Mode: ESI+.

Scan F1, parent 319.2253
55.0184 <0.05>[C3H3O+] 80.9481 <0.13> 81.0700 <0.08>[C6H9+] 113.0597 <0.29>[C6H9O2+] 220.8124 <0.06> 222.0214 <0.07> 299.8698 <0.07> 319.2238 <1.00>[precursor]
Interpretation: Tentative composition C18H32NaO3+. A better scan would help confirm this. Observed at 6.7 min.

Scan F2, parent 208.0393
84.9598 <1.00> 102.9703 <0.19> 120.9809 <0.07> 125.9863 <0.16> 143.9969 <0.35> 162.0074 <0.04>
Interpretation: Reads as calcium adduct ion (CaC7H10N3O2+). Observed at 6.8 min.

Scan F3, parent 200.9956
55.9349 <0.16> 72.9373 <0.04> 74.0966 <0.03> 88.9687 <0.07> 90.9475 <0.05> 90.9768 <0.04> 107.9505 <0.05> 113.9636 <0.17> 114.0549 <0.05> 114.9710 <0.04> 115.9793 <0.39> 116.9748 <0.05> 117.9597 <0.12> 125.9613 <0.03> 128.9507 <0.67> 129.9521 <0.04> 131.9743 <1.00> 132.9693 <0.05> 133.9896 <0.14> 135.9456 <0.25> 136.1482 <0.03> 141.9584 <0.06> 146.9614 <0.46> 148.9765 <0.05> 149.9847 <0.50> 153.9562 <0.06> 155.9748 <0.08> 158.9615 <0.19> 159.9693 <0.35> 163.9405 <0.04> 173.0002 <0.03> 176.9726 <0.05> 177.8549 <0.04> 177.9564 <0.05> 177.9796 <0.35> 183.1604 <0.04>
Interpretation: Reads as inorganic or metal-containing ion. Observed at 6.8 min.

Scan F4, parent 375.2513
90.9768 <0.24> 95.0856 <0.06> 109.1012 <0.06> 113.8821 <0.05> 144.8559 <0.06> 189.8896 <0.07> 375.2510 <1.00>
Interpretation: Tentative composition C23H35O4+. Possibly formed in the source. Observed at 6.9 min.

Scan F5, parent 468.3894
57.0704 <0.06>[C4H9+] 80.9479 <0.03> 89.0598 <1.00> 107.0708 <0.03> 118.8659 <0.03> 133.0862 <0.64> 177.1129 <0.20> 239.1502 <0.03> 283.1748 <0.48>[C12H27O7+]
Interpretation: Likely formula C24H50O7 ([M+NH4]+, ion C24H54NO7+). Class: Organooxygen compounds. Observed at 6.9 min.
Structure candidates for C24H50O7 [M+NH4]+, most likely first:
Hexaethylene glycol monododecyl ether, CCCCCCCCCCCCOCCOCCOCCOCCOCCOCCO 15%
CCCCCCCCCCC(C)OCCOCCOCCOCCOCCOCCO (in silico) 5%
CCCCCCCC(CCCC)OCCOCCOCCOCCOCCOCCO 4%
none of these 76%

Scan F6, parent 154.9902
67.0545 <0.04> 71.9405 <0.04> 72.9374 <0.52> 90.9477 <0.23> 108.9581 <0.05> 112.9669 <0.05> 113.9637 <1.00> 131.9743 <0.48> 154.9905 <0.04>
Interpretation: Reads as inorganic or metal-containing ion. Observed at 6.9 min.

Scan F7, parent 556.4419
57.0703 <0.03> 87.0440 <0.07>[C4H7O2+] 89.0597 <1.00>[C4H9O2+] 130.9578 <0.04> 133.0858 <0.55>[C6H13O3+] 140.0685 <0.04> 177.1122 <0.24>[C8H17O4+] 177.1556 <0.05> 222.9487 <0.04> 246.9121 <0.05> 298.1920 <0.04> 358.7012 <0.05> 371.2268 <0.17>[C16H35O9+] 390.6670 <0.06> 420.6788 <0.05> 478.6889 <0.04> 483.9486 <0.04> 517.4761 <0.04>
Interpretation: Likely Octaethylene glycol monododecyl ether, CCCCCCCCCCCCOCCOCCOCCOCCOCCOCCOCCOCCO or a close isomer (C28H58O9, [M+NH4]+). Class: Organooxygen compounds. Observed at 6.9 min.
Structure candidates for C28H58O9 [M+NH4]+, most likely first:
Octaethylene glycol monododecyl ether, CCCCCCCCCCCCOCCOCCOCCOCCOCCOCCOCCOCCO 73%
none of these 27%

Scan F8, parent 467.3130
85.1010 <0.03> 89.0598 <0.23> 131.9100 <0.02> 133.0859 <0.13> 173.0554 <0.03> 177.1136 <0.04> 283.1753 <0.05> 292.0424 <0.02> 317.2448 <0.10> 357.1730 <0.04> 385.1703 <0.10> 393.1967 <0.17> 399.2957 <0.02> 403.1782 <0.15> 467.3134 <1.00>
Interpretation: Composition C28H44NaO4+; not identified further. Another ion of the same compound would help confirm this. Observed at 6.9 min.

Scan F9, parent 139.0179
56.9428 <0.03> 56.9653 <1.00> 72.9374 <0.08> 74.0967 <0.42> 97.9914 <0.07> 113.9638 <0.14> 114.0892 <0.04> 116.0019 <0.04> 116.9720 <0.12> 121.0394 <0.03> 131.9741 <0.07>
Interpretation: Reads as inorganic or metal-containing ion. Observed at 6.9 min.

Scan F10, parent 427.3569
81.0703 <0.05>[C6H9+] 95.0856 <0.04> 109.1013 <0.05>[C8H13+] 121.1016 <0.04> 123.1171 <0.05>[C9H15+] 149.0962 <1.00>[C10H13O+] 150.0999 <0.05> 151.0755 <0.38>[C9H11O2+] 165.0908 <0.09>[C10H13O2+] 191.1068 <0.14>[C12H15O2+] 205.1223 <0.09>[C13H17O2+] 324.3237 <0.08>
Interpretation: Likely formula C29H46O2 ([M+H]+, ion C29H47O2+). Class: Prenol lipids. Observed at 6.9 min.
Structure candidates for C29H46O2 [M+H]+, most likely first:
CC(C)=CCCC(C)=CCCC(C)CCCC1(C)CCc2c(C)c(O)c(C)c(C)c2O1 43%
CC(C)=CCCC(C)=CCCC(C)=CCCC(C)CCc1c(C)c(O)c(C)c(C)c1O 11%
none of these 46%

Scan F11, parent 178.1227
58.0656 <0.16>[C3H8N+] 88.0215 <0.04> 91.0542 <0.14>[C7H7+ loss of C4H9NO] 119.0492 <0.46>[C8H7O+ loss of C3H9N] 120.0528 <0.02> 128.9508 <0.05> 146.9611 <0.03> 155.9746 <0.07> 178.1227 <1.00>[precursor]
Interpretation: Composition C11H16NO+; not identified further. A better scan would help confirm this. Observed at 6.8 min.
Structure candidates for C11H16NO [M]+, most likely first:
(2-formylphenyl)methyl-trimethylazanium, C[N+](C)(C)Cc1ccccc1C=O 25%
trimethyl(phenacyl)azanium, C[N+](C)(C)CC(=O)c1ccccc1 15%
(3-formylphenyl)methyl-trimethylazanium, C[N+](C)(C)Cc1cccc(C=O)c1 9%
(4-formylphenyl)methyl-trimethylazanium, C[N+](C)(C)Cc1ccc(C=O)cc1 6%
none of these 45%

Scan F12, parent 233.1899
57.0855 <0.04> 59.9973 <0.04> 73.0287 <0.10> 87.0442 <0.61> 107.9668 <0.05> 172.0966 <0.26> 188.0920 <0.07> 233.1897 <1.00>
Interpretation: Composition C16H25O+; not identified further. A better scan would help confirm this. Observed at 6.8 min.

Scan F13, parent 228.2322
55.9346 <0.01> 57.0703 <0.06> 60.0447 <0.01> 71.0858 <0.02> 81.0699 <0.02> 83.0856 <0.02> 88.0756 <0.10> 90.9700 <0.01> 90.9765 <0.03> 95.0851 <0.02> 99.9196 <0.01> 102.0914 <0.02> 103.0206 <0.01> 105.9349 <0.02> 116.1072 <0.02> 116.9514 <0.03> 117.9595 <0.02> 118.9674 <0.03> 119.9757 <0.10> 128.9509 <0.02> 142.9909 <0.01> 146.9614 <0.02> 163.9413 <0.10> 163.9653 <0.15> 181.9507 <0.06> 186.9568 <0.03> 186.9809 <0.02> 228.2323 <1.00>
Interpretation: Composition C14H30NO+; not identified further. Observed at 6.8 min.

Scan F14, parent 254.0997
87.0441 <0.63>[C4H7O2+] 101.0599 <0.07>[C5H9O2+] 172.0969 <1.00>[C8H14NO3+ loss of C2H3NaO2] 173.1008 <0.05> 186.1129 <0.12>[C9H16NO3+ loss of CHNaO2] 194.0789 <0.04>[C8H13NNaO3+ loss of C2H4O2] 254.1001 <0.15>[precursor]
Interpretation: [M+Na]+ of C10H17NO5; best candidate, uncertain: 2-[acetyl(2-acetyloxyethyl)amino]ethyl acetate, CC(=O)OCCN(CCOC(C)=O)C(C)=O. Class: Carboxylic acids and derivatives. Observed at 6.9 min.
Structure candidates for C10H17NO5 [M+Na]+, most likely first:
2-[acetyl(2-acetyloxyethyl)amino]ethyl acetate, CC(=O)OCCN(CCOC(C)=O)C(C)=O 65%
none of these 35%

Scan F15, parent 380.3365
57.0705 <0.06>[C4H9+] 71.0859 <0.06>[C5H11+] 81.9157 <0.05> 89.0598 <1.00> 90.9768 <0.06> 95.0857 <0.05>[C7H11+] 107.9663 <0.06> 133.0859 <0.41> 174.2000 <0.05> 177.1109 <0.06> 195.1228 <0.98>[C8H19O5+] 339.6658 <0.05>
Interpretation: [M+NH4]+ of C20H42O5; a weak lead is 3,6,9,12-Tetraoxatetracosan-1-ol, CCCCCCCCCCCCOCCOCCOCCOCCO or something close to it. Class: Organooxygen compounds. Observed at 6.9 min.
Structure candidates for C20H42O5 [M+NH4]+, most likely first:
3,6,9,12-Tetraoxatetracosan-1-ol, CCCCCCCCCCCCOCCOCCOCCOCCO 68%
2-[2-[2-(2-dodecan-2-yloxyethoxy)ethoxy]ethoxy]ethanol, CCCCCCCCCCC(C)OCCOCCOCCOCCO 9%
2-[2-[2-(2-dodecan-3-yloxyethoxy)ethoxy]ethoxy]ethanol, CCCCCCCCCC(CC)OCCOCCOCCOCCO 6%
none of these 17%

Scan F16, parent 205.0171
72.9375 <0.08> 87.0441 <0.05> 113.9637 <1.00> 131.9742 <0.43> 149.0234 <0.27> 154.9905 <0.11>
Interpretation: Reads as inorganic or metal-containing ion. Observed at 6.8 min.

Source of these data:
Species: Mus musculus
Instrument: Q Exactive
Study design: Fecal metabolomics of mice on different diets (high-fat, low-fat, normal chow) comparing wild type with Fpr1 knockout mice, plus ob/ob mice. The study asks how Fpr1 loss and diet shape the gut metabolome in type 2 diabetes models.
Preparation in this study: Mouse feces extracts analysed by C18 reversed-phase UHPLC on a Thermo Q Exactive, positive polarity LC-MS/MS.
Medium: high-fat diet
Material: feces
Genotype: wild type
Study: SEED - Fpr1
Accession: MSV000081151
